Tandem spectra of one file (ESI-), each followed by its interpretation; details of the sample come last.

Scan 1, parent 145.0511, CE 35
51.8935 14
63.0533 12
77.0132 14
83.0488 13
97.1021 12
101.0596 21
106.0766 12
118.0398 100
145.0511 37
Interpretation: Candidate ion formulas, none certain: C7H5N4-, score 0.77. If right, neutral C7H6N4, [M-H]-. If C7H5N4-: assigned ions: 118.0398 C6H4N3-, 77.0132 C4HN2-. Losses from the precursor: HCN to 118.0398. Eluted at 11.6 min.

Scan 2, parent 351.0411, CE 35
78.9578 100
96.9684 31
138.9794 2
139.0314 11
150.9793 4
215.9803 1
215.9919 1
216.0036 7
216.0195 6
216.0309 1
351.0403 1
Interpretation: Reads as inorganic or metal-containing ion. (p = 0.80). Eluted at 11.5 min.

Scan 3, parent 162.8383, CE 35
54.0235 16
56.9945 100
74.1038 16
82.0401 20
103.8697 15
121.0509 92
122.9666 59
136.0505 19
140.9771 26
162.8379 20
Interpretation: Unknown. Eluted at 10.5 min.

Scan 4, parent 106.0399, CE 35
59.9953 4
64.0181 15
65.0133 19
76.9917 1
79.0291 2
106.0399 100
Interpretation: Losses from the precursor: HCN to 79.0291. Eluted at 11.7 min.

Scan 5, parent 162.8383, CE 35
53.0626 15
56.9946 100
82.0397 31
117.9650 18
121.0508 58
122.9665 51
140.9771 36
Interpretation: Unassigned. Eluted at 11.4 min.

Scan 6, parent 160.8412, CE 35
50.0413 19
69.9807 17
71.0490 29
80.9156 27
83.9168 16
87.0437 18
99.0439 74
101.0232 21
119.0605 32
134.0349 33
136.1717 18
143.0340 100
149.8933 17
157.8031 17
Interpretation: Unassigned. Eluted at 11.4 min.

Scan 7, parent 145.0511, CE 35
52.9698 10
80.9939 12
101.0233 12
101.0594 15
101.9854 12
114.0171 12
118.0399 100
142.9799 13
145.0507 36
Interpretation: Candidate ion formulas, none certain: C7H5N4-, score 0.60. If right, neutral C7H6N4, [M-H]-. Losses from the precursor: HCN to 118.0399. Eluted at 10.8 min.

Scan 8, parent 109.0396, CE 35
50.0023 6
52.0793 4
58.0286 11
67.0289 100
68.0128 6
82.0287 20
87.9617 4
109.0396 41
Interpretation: Losses from the precursor: HCN to 82.0287, C2H2O to 67.0289. Eluted at 10.6 min.

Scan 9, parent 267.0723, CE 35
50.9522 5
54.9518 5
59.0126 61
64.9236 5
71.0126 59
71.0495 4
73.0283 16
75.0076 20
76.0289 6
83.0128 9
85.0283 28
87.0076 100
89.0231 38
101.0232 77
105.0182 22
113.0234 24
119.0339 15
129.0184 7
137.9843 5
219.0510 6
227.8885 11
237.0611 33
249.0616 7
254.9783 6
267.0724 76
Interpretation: Losses from the precursor: CH2O to 237.0611. Eluted at 10.9 min.

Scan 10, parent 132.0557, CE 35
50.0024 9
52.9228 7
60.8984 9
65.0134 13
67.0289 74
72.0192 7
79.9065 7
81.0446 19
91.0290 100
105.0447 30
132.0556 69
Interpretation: Candidate ion formulas, none certain: C7H6N3-, score 0.84. If right, neutral C7H7N3, [M-H]-. If C7H6N3-: fragment formulas: 105.0447 C6H5N2-, 91.0290 C5H3N2-, 67.0289 C3H3N2-, 65.0134 C3HN2-, 50.0024 C3N-. Losses from the precursor: HCN to 105.0447. Eluted at 11.4 min.

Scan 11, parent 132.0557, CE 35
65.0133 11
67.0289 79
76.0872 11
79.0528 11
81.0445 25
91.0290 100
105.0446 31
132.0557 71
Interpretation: Candidate ion formulas, none certain: C7H6N3-, score 0.85. If right, neutral C7H7N3, [M-H]-. If C7H6N3-: assigned ions: 105.0446 C6H5N2-, 91.0290 C5H3N2-, 67.0289 C3H3N2-, 65.0133 C3HN2-. Losses from the precursor: HCN to 105.0446. Eluted at 10.6 min.

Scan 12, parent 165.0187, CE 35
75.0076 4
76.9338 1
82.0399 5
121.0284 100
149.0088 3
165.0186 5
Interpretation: Candidate ion formulas, none certain: C8H5O4-, score 0.69. If right, neutral C8H6O4, [M-H]-. Losses from the precursor: CO2 to 121.0284. Eluted at 10.5 min.

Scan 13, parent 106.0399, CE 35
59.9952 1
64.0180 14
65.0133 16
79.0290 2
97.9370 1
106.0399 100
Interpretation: Losses from the precursor: HCN to 79.0290. Eluted at 10.7 min.

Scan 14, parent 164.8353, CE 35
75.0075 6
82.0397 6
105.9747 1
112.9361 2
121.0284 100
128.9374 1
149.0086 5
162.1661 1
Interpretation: No annotation. Eluted at 10.5 min.

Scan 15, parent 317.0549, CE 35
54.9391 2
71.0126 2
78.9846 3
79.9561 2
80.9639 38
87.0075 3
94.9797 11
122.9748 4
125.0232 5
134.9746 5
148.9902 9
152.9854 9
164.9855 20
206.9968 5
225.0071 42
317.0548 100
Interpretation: Candidate ion formulas, none certain: C10H13N4O6S-, score 0.12. Eluted at 11.5 min.

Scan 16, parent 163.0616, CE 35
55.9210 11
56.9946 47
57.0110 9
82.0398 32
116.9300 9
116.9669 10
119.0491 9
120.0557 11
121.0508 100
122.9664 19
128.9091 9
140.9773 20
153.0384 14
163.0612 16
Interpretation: Losses from the precursor: C2H2O to 121.0508. The spectrum may be mixed. Eluted at 10.9 min.

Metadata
Acquired on: Thermo Scientific Q Exactive
Run details: run type: pooled QC; Pooled; material: Suspended Marine Particulate Matter; dilution factor: 1; lc column type: HILIC; ms instrument: QE HF Orbitrap
Dataset: Glycine betaine uptake and metabolism in marine microbial communities
